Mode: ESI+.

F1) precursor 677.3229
strong (>30%): 86.0966 [C5H12N+] 70.0656 [C4H8N+] 677.3224 [C28H46N8NaO10+ precursor] 72.0813 [C4H10N+] 84.0810 [C5H10N+] 129.1026 [C6H13N2O+]
medium (5-30%): 84.0446 [C4H6NO+] 251.0754 110.0714 [C5H8N3+] 136.0760 [C8H10NO+] 336.1650 74.0604 [C3H8NO+] 223.0812 102.0552 [C4H8NO2+] 101.0712 [C4H9N2O+] 580.2720 201.1237 [C9H17N2O3+] 215.1391 [C10H19N2O3+] 60.0449 [C2H6NO+] 234.0495 217.0823 [C8H13N2O5+] 124.0871 [C6H10N3+] 187.1445 [C9H19N2O2+] 56.0501 [C3H6N+] 147.1124 [C6H15N2O2+] 133.0604 [C4H9N2O3+] 203.1032 173.1289 [C8H17N2O2+] 201.0858 120.0807 [C8H10N+] 167.0817 [C8H11N2O2+] 633.2979 155.0803 213.0886 207.1134 [C11H15N2O2+] 116.0710 [C5H10NO2+]
Annotation: Ion formula probably C28H46N8NaO10+. This ion alone may not settle the call. It comes off at 2.5 min.

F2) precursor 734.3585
strong (>30%): 86.0966 [C5H12N+] 70.0655 [C4H8N+] 84.0445 [C4H6NO+] 72.0811 [C4H10N+] 102.0552 [C4H8NO2+] 169.1342 [C9H17N2O+] 171.0772 [C7H11N2O3+] 129.1023 [C6H13N2O+]
medium (5-30%): 288.2032 [C12H26N5O3+] 153.0662 [C7H9N2O2+] 197.1287 [C10H17N2O2+] 227.0666 [C9H11N2O5+] 84.0809 [C5H10N+] 110.0715 [C5H8N3+] 201.0874 [C8H13N2O4+] 155.0816 [C7H11N2O2+] 157.1341 [C8H17N2O+] 268.0936 120.0810 [C8H10N+] 286.1040 486.1838 379.1245 199.0718 [C8H11N2O4+] 74.0603 [C3H8NO+] 175.1196 [C6H15N4O2+] 397.1353 201.1232 [C9H17N2O3+] 378.2025 60.0450 [C2H6NO+] 136.0757 [C8H10NO+] 357.1412 [C14H21N4O7+] 173.0924 [C7H13N2O3+] 116.0711 [C5H10NO2+] 504.1965 296.0873 [C12H14N3O6+] 101.0711 [C4H9N2O+]
Annotation: Ion C30H52N7O14+, likely [M+H]+ of C30H51N7O14; structure open. It comes off at 2.5 min.

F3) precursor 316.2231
strong (>30%): 86.0966 [C5H12N+] 157.1339 [C8H17N2O+]
medium (5-30%): 70.0656 [C4H8N+] 72.0812 [C4H10N+] 110.0715 [C5H8N3+] 185.1288 [C9H17N2O2+] 84.0810 [C5H10N+] 136.0761 [C8H10NO+] 120.0810 [C8H10N+] 129.1021 [C6H13N2O+] 84.0446 [C4H6NO+] 173.1292 [C8H17N2O2+]
weak (<5%): 147.1127 [C6H15N2O2+] 60.0449 [C2H6NO+] 130.0862 [C6H12NO2+] 69.0703 [C5H9+] 132.1022
Annotation: Tentatively Ala-Leu-Ile, CCC(C)C(NC(=O)C(CC(C)C)NC(=O)C(C)N)C(=O)O or a related isomer (C15H29N3O4, [M+H]+). It comes off at 2.6 min.

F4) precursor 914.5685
strong (>30%): 72.0812 [C4H10N+] 86.0967 [C5H12N+] 212.1032 [C9H14N3O3+] 129.1021 [C6H13N2O+] 230.1143 311.1713
medium (5-30%): 171.1130 [C8H15N2O2+] 147.1132 [C6H15N2O2+] 294.1453 382.2094 101.0712 [C4H9N2O+] 70.0655 [C4H8N+] 130.0866 [C6H12NO2+] 185.0925 [C8H13N2O3+] 260.1968 [C12H26N3O3+] 416.2871 84.0810 [C5H10N+] 383.1916 266.1507 [C13H20N3O3+] 140.0706 [C7H10NO2+] 228.1350 [C10H18N3O3+] 84.0446 [C4H6NO+] 312.1554 [C14H22N3O5+] 202.1191 [C8H16N3O3+] 173.1289 [C8H17N2O2+] 329.1826 143.1181 [C7H15N2O+] 184.1088 [C8H14N3O2+] 400.2211 200.1404 [C9H18N3O2+] 299.2067 272.1591 256.1661 [C12H22N3O3+] 194.0930 [C9H12N3O2+] 195.0763 [C9H11N2O3+] 201.1226
Annotation: Ion formula probably C41H76N11O12+. It comes off at 2.6 min.

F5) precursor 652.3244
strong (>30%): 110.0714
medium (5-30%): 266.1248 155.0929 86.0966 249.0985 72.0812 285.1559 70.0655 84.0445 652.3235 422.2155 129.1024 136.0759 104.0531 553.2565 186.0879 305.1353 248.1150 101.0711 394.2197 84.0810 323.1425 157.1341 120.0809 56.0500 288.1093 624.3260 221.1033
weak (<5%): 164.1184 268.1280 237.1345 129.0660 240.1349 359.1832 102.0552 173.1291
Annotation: By mass alone: 157.1341 C8H17N2O+, 155.0929 C6H11N4O+, 136.0759 C8H10NO+, 129.1024 C6H13N2O+, 120.0809 C8H10N+, 110.0714 C5H8N3+, 101.0711 C4H9N2O+, 86.0966 C5H12N+, 84.0810 C5H10N+, 84.0445 C4H6NO+, 72.0812 C4H10N+, 70.0655 C4H8N+, 56.0500 C3H6N+. Possible markers: 110.0714 (histidine immonium), 86.0966 (leucine or isoleucine immonium). It comes off at 2.6 min.

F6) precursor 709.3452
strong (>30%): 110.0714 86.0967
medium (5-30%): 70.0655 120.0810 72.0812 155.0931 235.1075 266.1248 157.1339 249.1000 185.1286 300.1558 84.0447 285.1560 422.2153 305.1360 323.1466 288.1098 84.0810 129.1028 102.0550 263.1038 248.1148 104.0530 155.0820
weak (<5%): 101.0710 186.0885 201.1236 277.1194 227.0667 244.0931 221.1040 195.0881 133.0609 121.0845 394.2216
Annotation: By mass alone: 157.1339 C8H17N2O+, 155.0931 C6H11N4O+, 155.0820 C7H11N2O2+, 129.1028 C6H13N2O+, 120.0810 C8H10N+, 110.0714 C5H8N3+, 102.0550 C4H8NO2+, 86.0967 C5H12N+, 84.0810 C5H10N+, 84.0447 C4H6NO+, 72.0812 C4H10N+, 70.0655 C4H8N+. Possible markers: 120.0810 (phenylalanine immonium), 110.0714 (histidine immonium), 86.0967 (leucine or isoleucine immonium). It comes off at 2.6 min.

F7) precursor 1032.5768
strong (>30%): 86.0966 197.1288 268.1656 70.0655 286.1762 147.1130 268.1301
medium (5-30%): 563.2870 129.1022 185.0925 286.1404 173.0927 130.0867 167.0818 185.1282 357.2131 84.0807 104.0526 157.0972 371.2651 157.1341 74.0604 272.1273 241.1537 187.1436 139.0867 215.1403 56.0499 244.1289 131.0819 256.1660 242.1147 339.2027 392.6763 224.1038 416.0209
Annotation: By mass alone: 173.0927 C7H13N2O3+, 167.0818 C8H11N2O2+, 157.1341 C8H17N2O+, 157.0972 C7H13N2O2+, 147.1130 C6H15N2O2+, 139.0867 C7H11N2O+, 131.0819 C5H11N2O2+, 130.0867 C6H12NO2+, 129.1022 C6H13N2O+, 86.0966 C5H12N+, 84.0807 C5H10N+, 74.0604 C3H8NO+, 70.0655 C4H8N+, 56.0499 C3H6N+. Possible markers: 86.0966 (leucine or isoleucine immonium), 70.0655 (proline immonium). It comes off at 2.6 min.

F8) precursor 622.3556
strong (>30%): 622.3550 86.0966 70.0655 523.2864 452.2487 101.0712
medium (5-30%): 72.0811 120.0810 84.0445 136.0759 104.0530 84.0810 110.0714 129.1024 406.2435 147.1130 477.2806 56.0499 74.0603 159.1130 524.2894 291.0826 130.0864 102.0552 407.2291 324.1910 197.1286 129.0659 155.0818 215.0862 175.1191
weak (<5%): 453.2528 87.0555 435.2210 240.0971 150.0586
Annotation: Ranked ion formulas (unconfirmed): C28H52N3O12+ (92% of fragment height). By mass alone: 159.1130 C7H15N2O2+, 155.0818 C7H11N2O2+, 147.1130 C6H15N2O2+, 136.0759 C8H10NO+, 130.0864 C6H12NO2+, 129.1024 C6H13N2O+, 129.0659 C5H9N2O2+, 120.0810 C8H10N+, 110.0714 C5H8N3+, 102.0552 C4H8NO2+, 101.0712 C4H9N2O+, 87.0555 C3H7N2O+, 86.0966 C5H12N+, 84.0810 C5H10N+, 84.0445 C4H6NO+, 74.0603 C3H8NO+, 72.0811 C4H10N+, 70.0655 C4H8N+, 56.0499 C3H6N+. Possible markers: 136.0759 (tyrosine immonium), 120.0810 (phenylalanine immonium), 110.0714 (histidine immonium). It comes off at 2.6 min.

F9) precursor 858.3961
strong (>30%): 110.0714 [C5H8N3+] 155.0928 [C6H11N4O+] 266.1250
medium (5-30%): 249.0981 285.1558 70.0656 [C4H8N+] 86.0967 [C5H12N+] 72.0810 [C4H10N+] 288.1097 323.1432 422.2151 186.0875 [C7H12N3O3+] 305.1367 221.1046 101.0709 [C4H9N2O+] 56.0500 [C3H6N+] 248.1148 104.0531 [C4H10NS+] 84.0445 [C4H6NO+] 129.1024 [C6H13N2O+]
weak (<5%): 203.1193 394.2197 288.1366
Annotation: Ion formula probably C35H60N11O10S2+. It comes off at 2.6 min.

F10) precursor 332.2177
strong (>30%): 173.1287 [C8H17N2O2+] 86.0966 [C5H12N+]
medium (5-30%): 201.1236 [C9H17N2O3+] 87.0554 [C3H7N2O+] 60.0449 [C2H6NO+] 132.1020 [C6H14NO2+] 70.0655 [C4H8N+]
weak (<5%): 120.0809 [C8H10N+] 84.0810 [C5H10N+] 128.1071 72.0811 174.1321 219.1341 110.0713
Annotation: Tentatively Ser-Ile-Leu, CCC(C)C(NC(=O)C(N)CO)C(=O)NC(CC(C)C)C(=O)O or a related isomer (C15H29N3O5, [M+H]+). It comes off at 2.6 min.
Possible structures for C15H29N3O5 [M+H]+ (probability): Ser-Ile-Ile, CCC(C)C(NC(=O)C(NC(=O)C(N)CO)C(C)CC)C(=O)O (0.16) | Ser-Ile-Leu, CCC(C)C(NC(=O)C(N)CO)C(=O)NC(CC(C)C)C(=O)O (0.10) | Ser-Leu-Leu, CC(C)CC(NC(=O)C(CC(C)C)NC(=O)C(N)CO)C(=O)O (0.04) | Ser-Leu-Ile, CCC(C)C(NC(=O)C(CC(C)C)NC(=O)C(N)CO)C(=O)O (0.04) | something else (0.66)

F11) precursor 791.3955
strong (>30%): 183.1494 [C10H19N2O+] 70.0655 [C4H8N+] 211.1444 [C11H19N2O2+] 136.0759 [C8H10NO+]
medium (5-30%): 186.1239 [C8H16N3O2+] 578.2832 [C27H40N5O9+] 86.0966 [C5H12N+] 293.1133 [C14H17N2O5+] 72.0811 [C4H10N+] 265.1185 [C13H17N2O4+] 374.2083 214.1192 [C9H16N3O3+] 187.0715 [C7H11N2O4+] 368.1451 311.1706 503.2522 169.0977 [C8H13N2O2+] 141.1020 [C7H13N2O+] 127.0866 [C6H11N2O+]
weak (<5%): 184.1522 205.0821 [C7H13N2O5+] 120.0808 [C8H10N+] 212.1472 102.0548 110.0714 129.1023 84.0447 579.2862
Annotation: Ion C36H55N8O12+, likely [M+H]+ of C36H54N8O12; structure open. Class: Polypeptides. It comes off at 2.7 min.

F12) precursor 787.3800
strong (>30%): 70.0655 [C4H8N+] 86.0965 [C5H12N+]
medium (5-30%): 72.0811 [C4H10N+] 155.0816 [C7H11N2O2+] 185.0925 [C8H13N2O3+] 245.0773 [C9H13N2O6+] 129.1024 [C6H13N2O+] 167.0817 [C8H11N2O2+] 84.0447 [C4H6NO+] 173.1283 [C8H17N2O2+] 224.1030 [C10H14N3O3+] 102.0552 [C4H8NO2+] 84.0811 [C5H10N+] 120.0810 [C8H10N+] 110.0716 [C5H8N3+] 242.1128 136.0760 [C8H10NO+] 408.2248 337.1878 127.0863 [C6H11N2O+] 415.2568 157.0974 [C7H13N2O2+] 217.0828 309.1947 101.0708 [C4H9N2O+] 183.1498 [C10H19N2O+] 201.1232 [C9H17N2O3+] 130.0500 [C5H8NO3+] 202.1570 280.1674 130.0863 [C6H12NO2+]
weak (<5%): 88.0395 [C3H6NO2+] 60.0449 [C2H6NO+] 231.9781 126.0552
Annotation: Ion formula probably C33H55N8O14+. Class: Polypeptides. It comes off at 2.7 min.

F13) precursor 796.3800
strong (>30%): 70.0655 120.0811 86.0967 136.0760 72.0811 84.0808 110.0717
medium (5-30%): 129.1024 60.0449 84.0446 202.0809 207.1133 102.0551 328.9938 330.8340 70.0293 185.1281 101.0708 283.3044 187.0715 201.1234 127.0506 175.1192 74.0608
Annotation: By mass alone: 136.0760 C8H10NO+, 129.1024 C6H13N2O+, 127.0506 C5H7N2O2+, 120.0811 C8H10N+, 102.0551 C4H8NO2+, 101.0708 C4H9N2O+, 86.0967 C5H12N+, 84.0808 C5H10N+, 84.0446 C4H6NO+, 74.0608 C3H8NO+, 72.0811 C4H10N+, 70.0655 C4H8N+, 70.0293 C3H4NO+, 60.0449 C2H6NO+. Possible markers: 136.0760 (tyrosine immonium), 120.0811 (phenylalanine immonium), 86.0967 (leucine or isoleucine immonium). It comes off at 2.7 min.

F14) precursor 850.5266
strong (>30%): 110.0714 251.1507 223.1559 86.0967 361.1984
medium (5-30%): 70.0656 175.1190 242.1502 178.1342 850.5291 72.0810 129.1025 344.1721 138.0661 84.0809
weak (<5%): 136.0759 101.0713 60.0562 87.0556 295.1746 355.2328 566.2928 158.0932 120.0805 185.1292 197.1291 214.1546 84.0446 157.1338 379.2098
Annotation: By mass alone: 138.0661 C6H8N3O+, 129.1025 C6H13N2O+, 110.0714 C5H8N3+, 86.0967 C5H12N+, 84.0809 C5H10N+, 72.0810 C4H10N+, 70.0656 C4H8N+. Possible markers: 110.0714 (histidine immonium), 86.0967 (leucine or isoleucine immonium), 70.0656 (proline immonium). It comes off at 2.7 min.

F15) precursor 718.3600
strong (>30%): 86.0966 [C5H12N+] 70.0655 [C4H8N+] 201.0874 [C8H13N2O4+]
medium (5-30%): 173.0923 [C7H13N2O3+] 72.0810 [C4H10N+] 102.0550 [C4H8NO2+] 155.0815 [C7H11N2O2+] 201.1235 [C9H17N2O3+] 316.1146 136.0760 [C8H10NO+] 298.1401 [C13H20N3O5+] 84.0809 [C5H10N+] 241.1553 [C12H21N2O3+] 129.1024 [C6H13N2O+] 120.0810 [C8H10N+] 173.1284 [C8H17N2O2+] 84.0446 [C4H6NO+] 110.0715 [C5H8N3+] 385.1372 185.1295 [C9H17N2O2+] 516.2314 [C21H34N5O10+] 203.0672 101.0711 [C4H9N2O+] 403.1456 316.1499 [C13H22N3O6+]
weak (<5%): 384.1788 [C18H22N7O3+] 237.1228 [C12H17N2O3+] 130.0861 [C6H12NO2+] 488.2328 127.0868 [C6H11N2O+] 183.1124 [C9H15N2O2+] 269.1499 [C13H21N2O4+] 157.1335 [C8H17N2O+] 215.1398 [C10H19N2O3+] 245.0784 141.0655
Annotation: Ion formula probably C30H52N7O13+. This spectrum alone may not be enough to confirm it. It comes off at 2.7 min.

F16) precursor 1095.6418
strong (>30%): 70.0656 [C4H8N+] 86.0966 [C5H12N+] 183.1494 [C10H19N2O+] 244.1658 [C11H22N3O3+] 211.1445 [C11H19N2O2+] 231.0981 [C9H15N2O5+] 325.1874 302.1346 [C12H20N3O6+]
medium (5-30%): 199.1804 [C11H23N2O+] 84.0811 [C5H10N+] 129.1021 [C6H13N2O+] 568.3463 203.1033 197.1292 [C10H17N2O2+] 226.1553 [C11H20N3O2+] 169.0968 [C8H13N2O2+] 227.1758 [C12H23N2O2+] 341.1820 74.0606 [C3H8NO+] 215.1384 [C10H19N2O3+] 964.2314 147.1126 [C6H15N2O2+] 313.1857 130.0862 [C6H12NO2+] 358.2075 324.2299 141.1024 [C7H13N2O+] 225.1961 [C13H25N2O+] 296.1605 [C14H22N3O4+] 1005.0449 284.1255 228.1747 [C16H22N+] 415.2220
weak (<5%): 539.4399 448.0987 213.0871 [C9H13N2O4+]
Annotation: Ion C50H87N12O15+, likely [M+H]+ of C50H86N12O15; structure open. Class: Polypeptides. It comes off at 2.7 min.
Possible structures for C50H86N12O15 [M+H]+ (probability): CC(C)CC(N)C(=O)NC(CC(C)C)C(=O)NC(C(=O)NC(CCC(=O)O)C(=O)NC(C)C(=O)N1CCCC1C(=O)NC(CC(C)C)C(=O)NC(CC(N)=O)C(=O)N1CCCC1C(=O)NC(CCCCN)C(=O)O)C(C)O (0.18) | something else (0.82)

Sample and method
Sample origin: Mus musculus
Instrument: Q Exactive
Extract: methanol-water (1:1)
Method: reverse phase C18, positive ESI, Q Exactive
Data set: ABX 3D Mouse Plates 1-16
Tags: 3DMouse
Accession: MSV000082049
